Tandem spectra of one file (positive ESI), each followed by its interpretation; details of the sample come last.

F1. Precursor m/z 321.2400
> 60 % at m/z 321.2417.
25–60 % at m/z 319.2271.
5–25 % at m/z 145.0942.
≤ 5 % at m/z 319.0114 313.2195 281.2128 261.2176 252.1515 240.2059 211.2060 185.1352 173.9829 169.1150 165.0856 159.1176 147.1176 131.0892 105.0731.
Unassigned. Elutes at 275 s.

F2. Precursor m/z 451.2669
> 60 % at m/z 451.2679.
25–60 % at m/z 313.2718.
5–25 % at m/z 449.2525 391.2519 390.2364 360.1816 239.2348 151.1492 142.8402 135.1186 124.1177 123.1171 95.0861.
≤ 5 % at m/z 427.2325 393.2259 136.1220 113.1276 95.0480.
Small ions: 123.1171 C9H15+, 95.0861 C7H11+. Elutes at 272 s.

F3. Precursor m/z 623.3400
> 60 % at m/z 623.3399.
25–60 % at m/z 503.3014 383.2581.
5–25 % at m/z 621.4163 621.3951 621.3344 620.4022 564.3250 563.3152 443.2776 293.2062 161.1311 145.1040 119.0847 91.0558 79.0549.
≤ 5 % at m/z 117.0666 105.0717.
Neutral losses: C6H12O6 to 443.2776. Small ions: 119.0847 C9H11+, 79.0549 C6H7+. Elutes at 273 s.

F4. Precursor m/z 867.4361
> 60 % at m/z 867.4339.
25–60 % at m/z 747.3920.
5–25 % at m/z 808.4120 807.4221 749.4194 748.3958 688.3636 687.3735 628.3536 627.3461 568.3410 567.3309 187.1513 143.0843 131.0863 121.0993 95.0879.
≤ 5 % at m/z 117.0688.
Ion formula probably C42H68NaO17+. Confidence 0.61. Elutes at 275 s.
Peak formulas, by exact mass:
- 867.4339 = precursor
- 687.3735 = C36H56NaO11+
- 628.3536 = C34H53NaO9+•
- 627.3461 = C34H52NaO9+
- 567.3309 = C32H48NaO7+
- 131.0863 = C10H11+
- 117.0688 = C9H9+

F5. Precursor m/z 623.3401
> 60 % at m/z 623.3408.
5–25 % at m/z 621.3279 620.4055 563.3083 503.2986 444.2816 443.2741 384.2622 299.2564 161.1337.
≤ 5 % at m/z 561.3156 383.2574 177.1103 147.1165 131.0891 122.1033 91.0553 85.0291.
Neutral losses: C6H12O6 to 443.2741. Small ions: 147.1165 C11H15+, 85.0291 C4H5O2+. Elutes at 274 s.

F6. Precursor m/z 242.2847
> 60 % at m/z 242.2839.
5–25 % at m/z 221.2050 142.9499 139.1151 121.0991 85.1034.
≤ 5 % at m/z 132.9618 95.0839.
Ion formula probably C16H36N+. Elutes at 275 s.

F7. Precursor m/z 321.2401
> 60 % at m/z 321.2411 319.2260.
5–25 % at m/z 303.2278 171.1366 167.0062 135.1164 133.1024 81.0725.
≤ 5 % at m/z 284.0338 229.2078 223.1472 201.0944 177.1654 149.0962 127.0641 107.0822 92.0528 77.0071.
Ion formula probably C18H34NaO3+. Elutes at 272 s.

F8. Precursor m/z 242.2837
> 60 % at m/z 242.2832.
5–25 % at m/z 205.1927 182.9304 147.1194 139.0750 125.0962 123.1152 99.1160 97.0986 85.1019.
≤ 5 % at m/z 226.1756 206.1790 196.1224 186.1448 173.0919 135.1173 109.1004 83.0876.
Ion formula probably C16H36N+. Elutes at 273 s.

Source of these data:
Acquired on: maXis
Run type: blank
Method: RP C18 LC-MS/MS positive, maXis qTOF
Project: AMG 500 antibiotics 09222016
